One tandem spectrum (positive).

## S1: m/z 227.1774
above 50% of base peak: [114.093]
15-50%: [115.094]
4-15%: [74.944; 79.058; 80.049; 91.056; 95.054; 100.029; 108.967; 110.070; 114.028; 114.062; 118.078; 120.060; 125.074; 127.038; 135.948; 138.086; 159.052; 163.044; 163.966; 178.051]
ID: Ion formula probably C12H23N2O2+. This scan alone may not settle the call. Estimated probability 0.72. It comes off at 137 s.
Peak assignments: 125.074 C6H9N2O+; 114.093 C6H12NO+; 91.056 C7H7+; 80.049 C5H6N+

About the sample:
Source: Mus musculus
Mass spectrometer: maXis
Health: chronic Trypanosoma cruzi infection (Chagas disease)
Material: heart tissue
Title: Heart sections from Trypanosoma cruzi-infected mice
